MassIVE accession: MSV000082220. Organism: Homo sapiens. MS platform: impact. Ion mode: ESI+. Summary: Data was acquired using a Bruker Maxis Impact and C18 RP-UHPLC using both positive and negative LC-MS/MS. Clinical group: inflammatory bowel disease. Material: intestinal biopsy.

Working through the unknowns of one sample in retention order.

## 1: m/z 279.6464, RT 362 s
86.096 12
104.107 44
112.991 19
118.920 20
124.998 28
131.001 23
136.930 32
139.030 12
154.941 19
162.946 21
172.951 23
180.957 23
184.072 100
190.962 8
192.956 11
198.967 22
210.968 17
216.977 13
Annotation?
No confident formula. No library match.

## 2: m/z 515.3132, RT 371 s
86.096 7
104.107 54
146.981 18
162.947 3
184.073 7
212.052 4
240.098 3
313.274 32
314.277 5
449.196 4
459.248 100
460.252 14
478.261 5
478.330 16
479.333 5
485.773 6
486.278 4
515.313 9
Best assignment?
Small ions: 104.107 C5H14NO+, 86.096 C5H12N+. Commonly read as 104.107 (choline), though other structures fit. No confident formula. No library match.

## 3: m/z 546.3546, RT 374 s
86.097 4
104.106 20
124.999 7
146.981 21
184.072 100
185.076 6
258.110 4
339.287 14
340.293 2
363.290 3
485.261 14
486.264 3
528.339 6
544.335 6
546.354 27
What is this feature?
Fragment formulas: 184.072 C5H15NO4P+, 104.106 C5H14NO+. Probably LPC 20:3, C28H52NO7P, as [M+H]+.

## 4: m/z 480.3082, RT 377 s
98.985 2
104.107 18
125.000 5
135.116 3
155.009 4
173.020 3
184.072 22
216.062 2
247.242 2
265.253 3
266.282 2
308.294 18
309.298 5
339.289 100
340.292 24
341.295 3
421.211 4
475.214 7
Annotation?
Mass differences fit C2H8NO4P to 339.289. The ion is C23H47NO7P+. This scan alone may not settle the call.

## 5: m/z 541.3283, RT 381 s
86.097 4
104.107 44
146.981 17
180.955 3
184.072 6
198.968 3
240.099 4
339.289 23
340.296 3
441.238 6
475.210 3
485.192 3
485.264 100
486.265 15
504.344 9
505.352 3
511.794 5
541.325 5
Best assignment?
Mass differences fit C4H8 to 485.264. Small ions: 104.107 C5H14NO+. Commonly read as 104.107 (choline), though other structures fit. No confident formula. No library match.

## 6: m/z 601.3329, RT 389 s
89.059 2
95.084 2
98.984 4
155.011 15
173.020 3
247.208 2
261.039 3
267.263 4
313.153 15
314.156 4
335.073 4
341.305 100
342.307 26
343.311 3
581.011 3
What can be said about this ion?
Main product ions: 341.305 C21H41O3+, 155.011 C3H8O5P+. Probably LPI 18:0, C27H53O12P, as [M+H]+.

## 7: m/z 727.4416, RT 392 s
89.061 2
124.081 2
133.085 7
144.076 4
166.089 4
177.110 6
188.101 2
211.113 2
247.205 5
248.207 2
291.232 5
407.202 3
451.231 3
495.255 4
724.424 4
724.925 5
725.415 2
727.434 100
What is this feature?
No confident formula. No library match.

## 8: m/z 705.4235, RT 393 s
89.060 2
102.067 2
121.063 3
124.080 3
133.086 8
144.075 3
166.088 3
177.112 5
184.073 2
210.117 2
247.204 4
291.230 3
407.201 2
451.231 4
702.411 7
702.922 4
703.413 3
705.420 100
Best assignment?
Small ions: 89.060 C4H9O2+. Commonly read as 89.060 (polyethylene glycol unit), though other structures fit. No confident formula. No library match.

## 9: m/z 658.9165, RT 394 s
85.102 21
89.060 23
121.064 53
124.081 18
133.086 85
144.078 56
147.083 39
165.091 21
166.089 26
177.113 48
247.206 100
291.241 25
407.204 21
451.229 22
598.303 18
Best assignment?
Small ions: 165.091 C10H13O2+, 89.060 C4H9O2+. Commonly read as 89.060 (polyethylene glycol unit), though other structures fit. No confident formula. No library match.

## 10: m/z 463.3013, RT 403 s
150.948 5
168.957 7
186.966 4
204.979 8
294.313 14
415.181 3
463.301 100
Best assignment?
Tentative composition C25H44NaO6+. This scan alone may not settle the call.

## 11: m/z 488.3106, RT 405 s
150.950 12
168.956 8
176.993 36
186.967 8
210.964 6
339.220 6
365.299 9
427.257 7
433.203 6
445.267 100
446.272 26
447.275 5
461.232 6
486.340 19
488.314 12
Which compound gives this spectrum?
Fragment formulas: 445.267 C21H43NaO6P+, 427.257 C21H41NaO5P+, 176.993 C3H7NaO5P+. A weak lead: LPE O-18:1, C23H48NO6P, [M+Na]+.

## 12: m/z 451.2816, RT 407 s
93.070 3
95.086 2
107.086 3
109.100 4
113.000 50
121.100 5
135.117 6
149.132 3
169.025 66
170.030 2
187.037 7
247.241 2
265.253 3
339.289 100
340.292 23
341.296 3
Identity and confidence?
Peaks explained: 339.289 C21H39O3+, 187.037 C4H12O6P+, 169.025 C4H10O5P+, 113.000 CH6O4P+. [M+H]+ of C22H43O7P; a weak lead is CCCCCCCCC=CCCCCCCCC(=O)OCC(O)COP(=O)(O)OC or something close to it. Class: Glycerophospholipids.
Ranked candidates for C22H43O7P [M+H]+: CCCCCCCCC=CCCCCCCCC(=O)OCC(O)COP(=O)(O)OC 63%; CCCCCCCCC=CCCCCCCCC(=O)OC(CO)COP(=O)(O)OC 8%; other 29%

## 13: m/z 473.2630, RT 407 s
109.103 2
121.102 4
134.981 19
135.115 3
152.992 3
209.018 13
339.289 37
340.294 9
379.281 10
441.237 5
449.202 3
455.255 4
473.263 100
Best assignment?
Mass differences fit CH4O to 441.237. Peaks explained: 379.281 C21H40NaO4+, 339.289 C21H39O3+, 209.018 C4H11NaO6P+, 134.981 CH5NaO4P+. [M+Na]+ of C22H43O7P; a weak lead is CCCCCCCCC=CCCCCCCCC(=O)OCC(O)COP(=O)(O)OC or something close to it. Class: Glycerophospholipids.
Ranked candidates for C22H43O7P [M+Na]+: CCCCCCCCC=CCCCCCCCC(=O)OCC(O)COP(=O)(O)OC 57%; CCCCCCCCC=CCCCCCCCC(=O)OC(CO)COP(=O)(O)OC 11%; other 32%

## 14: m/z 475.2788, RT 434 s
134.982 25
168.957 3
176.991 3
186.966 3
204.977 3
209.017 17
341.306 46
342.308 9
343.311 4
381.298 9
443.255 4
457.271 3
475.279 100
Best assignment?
The ion is C22H45NaO7P+. This scan alone may not settle the call.

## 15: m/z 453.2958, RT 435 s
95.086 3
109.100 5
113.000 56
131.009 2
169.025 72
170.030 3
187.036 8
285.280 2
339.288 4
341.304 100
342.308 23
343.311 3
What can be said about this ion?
Main product ions: 341.304 C21H41O3+, 169.025 C4H10O5P+, 113.000 CH6O4P+. [M+H]+ of C22H45O7P; a weak lead is CCCCCCCCCCCCCCCCCC(=O)OCC(O)COP(=O)(O)OC or something close to it.
Ranked candidates for C22H45O7P [M+H]+: CCCCCCCCCCCCCCCCCC(=O)OCC(O)COP(=O)(O)OC 67%; CCCCCCCCCCCCCCCCCC(=O)OC(CO)COP(=O)(O)OC (in silico) 3%; other 30%
